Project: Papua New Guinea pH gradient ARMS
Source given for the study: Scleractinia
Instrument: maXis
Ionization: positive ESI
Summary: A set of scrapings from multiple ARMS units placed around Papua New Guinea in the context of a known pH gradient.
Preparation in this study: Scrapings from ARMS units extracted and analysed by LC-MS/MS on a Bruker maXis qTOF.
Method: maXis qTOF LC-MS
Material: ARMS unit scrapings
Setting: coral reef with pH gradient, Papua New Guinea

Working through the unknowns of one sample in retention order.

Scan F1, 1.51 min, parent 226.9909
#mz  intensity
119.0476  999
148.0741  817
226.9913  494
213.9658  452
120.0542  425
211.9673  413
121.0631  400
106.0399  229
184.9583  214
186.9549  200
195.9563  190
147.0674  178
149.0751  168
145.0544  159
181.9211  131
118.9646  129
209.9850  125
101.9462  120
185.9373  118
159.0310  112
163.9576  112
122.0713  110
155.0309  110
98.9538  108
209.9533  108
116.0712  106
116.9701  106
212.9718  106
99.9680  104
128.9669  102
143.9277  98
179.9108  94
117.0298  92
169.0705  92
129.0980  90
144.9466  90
Ion formula probably C7H8BrN4+. A better scan would help confirm this.
Fragment ions: m/z 106.0399 C5H4N3+ (C2H4BrN lost) | m/z 120.0542 C6H6N3+ (CH2BrN lost) | m/z 122.0713 C6H8N3+ (CBrN lost) | m/z 147.0674 C7H7N4+ (HBr lost) | m/z 226.9913 C7H8BrN4+ (precursor)

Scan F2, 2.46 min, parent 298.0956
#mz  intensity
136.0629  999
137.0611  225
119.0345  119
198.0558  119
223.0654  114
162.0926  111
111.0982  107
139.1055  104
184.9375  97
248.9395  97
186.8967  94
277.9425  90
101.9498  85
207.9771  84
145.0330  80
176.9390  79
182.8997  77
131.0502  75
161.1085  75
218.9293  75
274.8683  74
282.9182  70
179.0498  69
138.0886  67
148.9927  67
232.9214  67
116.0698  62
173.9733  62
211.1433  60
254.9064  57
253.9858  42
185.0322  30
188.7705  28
Likely formula C11H15N5O3S ([M+H]+, ion C11H16N5O3S+). A better scan would help confirm this.
Fragment ions: m/z 116.0698 C5H10NO2+ (C6H6N4OS lost) | m/z 119.0345 C5H3N4+ (C6H13NO3S lost) | m/z 138.0886 C3H12N3O3+ (C8H4N2S lost) | m/z 145.0330 C6H9O2S+ (C5H7N5O lost) | m/z 161.1085 C10H13N2+ (CH3N3O3S lost) | m/z 179.0498 C5H11N2O3S+ (C6H5N3 lost) | m/z 223.0654 C9H11N4OS+ (C2H5NO2 lost)
Ranked candidates for C11H15N5O3S [M+H]+: 0.08 CSC1C(O)C(CO)OC1n1cnc2c(N)ncnc21 | 0.04 5'-methylthioadenosine, CSCC1OC(n2cnc3c(N)ncnc32)C(O)C1O | 0.03 CSC1C(CO)OC(n2cnc3c(N)ncnc32)C1O | 0.85 none of these

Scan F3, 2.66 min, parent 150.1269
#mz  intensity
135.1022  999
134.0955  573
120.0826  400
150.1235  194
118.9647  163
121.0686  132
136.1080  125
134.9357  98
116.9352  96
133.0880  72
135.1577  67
Ion formula probably C10H16N+. A better scan would help confirm this.
Fragment ions: m/z 134.0955 C9H12N+ (CH4 lost)

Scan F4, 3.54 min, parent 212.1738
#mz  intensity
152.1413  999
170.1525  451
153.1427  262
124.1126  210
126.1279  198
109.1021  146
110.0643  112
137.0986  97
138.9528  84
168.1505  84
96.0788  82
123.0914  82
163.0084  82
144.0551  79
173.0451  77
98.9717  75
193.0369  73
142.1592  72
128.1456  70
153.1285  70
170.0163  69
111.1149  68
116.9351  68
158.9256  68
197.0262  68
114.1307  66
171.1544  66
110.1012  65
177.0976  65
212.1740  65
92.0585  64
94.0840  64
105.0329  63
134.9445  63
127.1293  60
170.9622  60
Ion formula probably C11H22N3O+. A better scan would help confirm this.
Fragment ions: m/z 96.0788 C6H10N+ (C5H12N2O lost) | m/z 105.0329 C7H5O+ (C4H17N3 lost) | m/z 109.1021 C8H13+ (C3H9N3O lost) | m/z 111.1149 C8H15+ (C3H7N3O lost) | m/z 123.0914 C7H11N2+ (C4H11NO lost) | m/z 124.1126 C8H14N+ (C3H8N2O lost) | m/z 126.1279 C8H16N+ (C3H6N2O lost) | m/z 142.1592 C9H20N+ (C2H2N2O lost) | m/z 152.1413 C10H18N+ (CH4N2O lost) | m/z 153.1285 C10H17O+ (CH5N3 lost) | m/z 170.1525 C10H20NO+ (CH2N2 lost) | m/z 212.1740 C11H22N3O+ (precursor)
Ranked candidates for C11H21N3O [M+H]+: 0.22 6-epi-monanchorin, CCCCCC1OC2CCC1NC(=N)N2 | 0.07 5-pentyl-9-oxa-2,4-diazabicyclo[4.2.1]non-2-en-3-amine, CCCCCC1N=C(N)NC2CCC1O2 | 0.71 none of these

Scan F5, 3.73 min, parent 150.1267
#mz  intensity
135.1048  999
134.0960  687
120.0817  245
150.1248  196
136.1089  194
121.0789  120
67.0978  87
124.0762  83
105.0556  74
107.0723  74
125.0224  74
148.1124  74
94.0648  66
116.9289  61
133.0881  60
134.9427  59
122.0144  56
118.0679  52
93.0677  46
Ion formula probably C10H16N+. A better scan would help confirm this.
Fragment ions: m/z 93.0677 C7H9+ (C3H7N lost) | m/z 94.0648 C6H8N+ (C4H8 lost) | m/z 120.0817 C8H10N+ (C2H6 lost) | m/z 134.0960 C9H12N+ (CH4 lost)

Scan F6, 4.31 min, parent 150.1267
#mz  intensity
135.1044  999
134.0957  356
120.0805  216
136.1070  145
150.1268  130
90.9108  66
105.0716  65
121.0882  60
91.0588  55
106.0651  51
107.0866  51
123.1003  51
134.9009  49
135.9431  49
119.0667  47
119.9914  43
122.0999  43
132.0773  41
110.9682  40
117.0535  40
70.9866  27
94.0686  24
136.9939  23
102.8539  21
Ion formula probably C10H16N+. A better scan would help confirm this.
Fragment ions: m/z 106.0651 C7H8N+ (C3H8 lost) | m/z 107.0866 C8H11+ (C2H5N lost) | m/z 120.0805 C8H10N+ (C2H6 lost) | m/z 134.0957 C9H12N+ (CH4 lost) | m/z 150.1268 C10H16N+ (precursor)

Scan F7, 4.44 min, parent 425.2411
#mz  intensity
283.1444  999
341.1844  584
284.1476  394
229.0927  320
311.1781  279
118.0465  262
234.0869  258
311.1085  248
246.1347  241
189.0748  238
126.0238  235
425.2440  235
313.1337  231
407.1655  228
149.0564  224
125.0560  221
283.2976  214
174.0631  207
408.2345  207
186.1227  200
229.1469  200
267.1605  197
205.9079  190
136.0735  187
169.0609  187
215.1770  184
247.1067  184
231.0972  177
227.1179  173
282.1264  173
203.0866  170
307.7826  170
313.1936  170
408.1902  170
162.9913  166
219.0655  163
Likely formula C25H32N2O4 ([M+H]+, ion C25H33N2O4+). A better scan would help confirm this.
Fragment ions: m/z 125.0560 C2H9N2O4+ | m/z 136.0735 C8H10NO+ | m/z 149.0564 C4H9N2O4+ | m/z 169.0609 C7H9N2O3+ | m/z 203.0866 C16H11+ | m/z 219.0655 C12H11O4+ | m/z 227.1179 C14H15N2O+ (C11H18O3 lost) | m/z 247.1067 C13H15N2O3+ (C12H18O lost) | m/z 341.1844 C20H25N2O3+ (C5H8O lost) | m/z 425.2440 C25H33N2O4+ (precursor)

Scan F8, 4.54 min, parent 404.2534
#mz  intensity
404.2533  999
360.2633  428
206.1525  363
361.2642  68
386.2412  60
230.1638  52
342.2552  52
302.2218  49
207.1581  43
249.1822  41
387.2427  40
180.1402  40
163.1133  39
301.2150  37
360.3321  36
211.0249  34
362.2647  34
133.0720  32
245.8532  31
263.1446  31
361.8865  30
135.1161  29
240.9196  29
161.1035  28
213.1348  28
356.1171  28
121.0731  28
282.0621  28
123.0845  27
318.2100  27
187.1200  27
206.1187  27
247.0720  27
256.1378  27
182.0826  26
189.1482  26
Ion formula probably C22H34N3O4+. A better scan would help confirm this.
Fragment ions: m/z 135.1161 C10H15+ | m/z 189.1482 C10H21O3+ | m/z 206.1187 C12H16NO2+ (C10H18N2O2 lost) | m/z 206.1525 C13H20NO+ (C9H14N2O3 lost) | m/z 230.1638 C14H20N3+ (C8H14O4 lost) | m/z 247.0720 C12H11N2O4+ (C10H23N lost) | m/z 263.1446 C19H19O+ (C3H15N3O3 lost) | m/z 301.2150 C20H29O2+ (C2H5N3O2 lost) | m/z 302.2218 C18H28N3O+ (C4H6O3 lost) | m/z 342.2552 C21H32N3O+ (CH2O3 lost) | m/z 360.2633 C21H34N3O2+ (CO2 lost) | m/z 386.2412 C22H32N3O3+ (H2O lost) | m/z 404.2533 C22H34N3O4+ (precursor)
Ranked candidates for C22H33N3O4 [M+H]+: 0.22 Crambescidin acid, CCC1C=CCCC2(CC3CCC4C(C(=O)O)C5(CCCC(C)O5)N=C(N2)N34)O1 | 0.78 none of these

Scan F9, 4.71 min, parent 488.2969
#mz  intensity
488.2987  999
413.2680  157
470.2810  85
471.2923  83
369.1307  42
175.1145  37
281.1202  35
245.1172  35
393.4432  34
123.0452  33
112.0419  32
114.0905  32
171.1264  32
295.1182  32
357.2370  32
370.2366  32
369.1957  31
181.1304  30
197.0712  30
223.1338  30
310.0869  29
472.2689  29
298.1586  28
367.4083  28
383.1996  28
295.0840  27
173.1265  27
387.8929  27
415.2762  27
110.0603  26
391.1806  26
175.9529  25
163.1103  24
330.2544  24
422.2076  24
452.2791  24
Ion formula probably C26H43NNaO6+.
Fragment ions: m/z 110.0603 C6H8NO+ | m/z 114.0905 C6H12NO+ | m/z 123.0452 C7H7O2+ | m/z 223.1338 C13H19O3+ | m/z 245.1172 C15H17O3+ | m/z 295.1182 C15H19O6+ (C11H24NNa lost) | m/z 298.1586 C13H25NNaO5+ (C13H18O lost) | m/z 357.2370 C21H34NaO3+ (C5H9NO3 lost) | m/z 415.2762 C24H40NaO4+ (C2H3NO2 lost) | m/z 470.2810 C26H41NNaO5+ (H2O lost) | m/z 472.2689 C25H39NNaO6+ (CH4 lost) | m/z 488.2987 C26H43NNaO6+ (precursor)

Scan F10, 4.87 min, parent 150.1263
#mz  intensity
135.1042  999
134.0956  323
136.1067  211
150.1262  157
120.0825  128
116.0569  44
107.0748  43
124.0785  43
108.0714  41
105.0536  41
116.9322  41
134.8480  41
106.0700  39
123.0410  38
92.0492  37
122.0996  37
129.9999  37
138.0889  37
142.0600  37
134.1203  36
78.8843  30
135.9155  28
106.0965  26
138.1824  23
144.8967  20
Ion formula probably C10H16N+. A better scan would help confirm this.
Fragment ions: m/z 134.0956 C9H12N+ (CH4 lost) | m/z 150.1262 C10H16N+ (precursor)

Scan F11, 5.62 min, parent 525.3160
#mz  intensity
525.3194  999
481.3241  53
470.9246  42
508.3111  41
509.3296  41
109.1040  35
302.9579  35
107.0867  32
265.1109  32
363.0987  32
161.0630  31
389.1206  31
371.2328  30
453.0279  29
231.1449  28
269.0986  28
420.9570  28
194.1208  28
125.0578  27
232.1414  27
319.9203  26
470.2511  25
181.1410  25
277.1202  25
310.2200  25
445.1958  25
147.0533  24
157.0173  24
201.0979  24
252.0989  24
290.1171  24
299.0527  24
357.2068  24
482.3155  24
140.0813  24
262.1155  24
Ion formula probably C30H46NaO6+. A better scan would help confirm this.

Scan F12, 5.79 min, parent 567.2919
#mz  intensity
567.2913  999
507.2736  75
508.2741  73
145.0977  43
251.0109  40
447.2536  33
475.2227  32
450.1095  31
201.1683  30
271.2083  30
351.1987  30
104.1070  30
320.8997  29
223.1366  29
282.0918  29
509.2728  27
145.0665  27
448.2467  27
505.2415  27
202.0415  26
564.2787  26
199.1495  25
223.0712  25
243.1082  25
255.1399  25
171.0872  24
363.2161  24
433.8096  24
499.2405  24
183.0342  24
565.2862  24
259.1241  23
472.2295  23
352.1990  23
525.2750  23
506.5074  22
Ion formula probably C31H44NaO8+. A better scan would help confirm this.

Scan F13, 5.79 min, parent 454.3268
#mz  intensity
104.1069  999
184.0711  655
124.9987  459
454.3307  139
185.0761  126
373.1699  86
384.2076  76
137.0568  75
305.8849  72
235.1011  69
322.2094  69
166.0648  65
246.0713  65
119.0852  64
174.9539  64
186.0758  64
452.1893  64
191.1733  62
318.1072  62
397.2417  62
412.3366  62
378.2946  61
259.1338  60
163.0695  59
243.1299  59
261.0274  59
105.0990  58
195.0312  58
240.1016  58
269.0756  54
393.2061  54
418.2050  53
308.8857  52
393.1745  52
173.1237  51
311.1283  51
Likely formula C22H48NO6P ([M+H]+, ion C22H49NO6P+).
Fragment ions: m/z 104.1069 C5H14NO+ | m/z 119.0852 C9H11+ | m/z 124.9987 C2H6O4P+ | m/z 184.0711 C5H15NO4P+ | m/z 322.2094 C15H33NO4P+ (C7H16O2 lost) | m/z 454.3307 C22H49NO6P+ (precursor)

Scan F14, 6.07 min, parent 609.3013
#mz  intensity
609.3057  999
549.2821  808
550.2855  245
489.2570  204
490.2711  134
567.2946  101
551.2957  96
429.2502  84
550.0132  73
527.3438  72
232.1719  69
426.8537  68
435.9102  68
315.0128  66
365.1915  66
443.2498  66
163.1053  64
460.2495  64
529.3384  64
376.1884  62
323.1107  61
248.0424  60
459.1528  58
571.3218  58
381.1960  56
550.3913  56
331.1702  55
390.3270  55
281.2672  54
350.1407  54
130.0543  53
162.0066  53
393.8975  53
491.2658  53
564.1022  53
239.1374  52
Ion formula probably C33H46NaO9+. A better scan would help confirm this.
Fragment ions: m/z 239.1374 C15H20NaO+ | m/z 443.2498 C28H36NaO3+ (C5H10O6 lost) | m/z 609.3057 C33H46NaO9+ (precursor)

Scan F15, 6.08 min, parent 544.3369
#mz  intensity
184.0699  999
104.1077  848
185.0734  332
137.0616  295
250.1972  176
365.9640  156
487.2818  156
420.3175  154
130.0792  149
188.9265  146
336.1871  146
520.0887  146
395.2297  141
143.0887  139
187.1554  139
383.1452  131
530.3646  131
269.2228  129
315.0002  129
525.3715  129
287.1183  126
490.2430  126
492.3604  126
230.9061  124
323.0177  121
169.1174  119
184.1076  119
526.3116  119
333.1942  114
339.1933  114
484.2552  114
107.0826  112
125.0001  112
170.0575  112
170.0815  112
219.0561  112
Ion formula C28H51NO7P+; adduct and structure open. A better scan would help confirm this.

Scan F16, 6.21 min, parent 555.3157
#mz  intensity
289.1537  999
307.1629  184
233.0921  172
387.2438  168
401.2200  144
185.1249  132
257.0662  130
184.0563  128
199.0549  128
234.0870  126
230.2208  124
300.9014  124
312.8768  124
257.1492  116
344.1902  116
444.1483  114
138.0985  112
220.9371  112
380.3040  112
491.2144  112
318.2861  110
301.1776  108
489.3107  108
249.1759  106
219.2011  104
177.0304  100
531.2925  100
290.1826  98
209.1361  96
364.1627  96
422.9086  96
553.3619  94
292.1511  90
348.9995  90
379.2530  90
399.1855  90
Ion formula probably C24H54NaO8P2+. A better scan would help confirm this.
Fragment ions: m/z 209.1361 C9H21O5+ | m/z 401.2200 C17H39O6P2+ (C7H15NaO2 lost) | m/z 489.3107 C22H51O7P2+ (C2H3NaO lost)
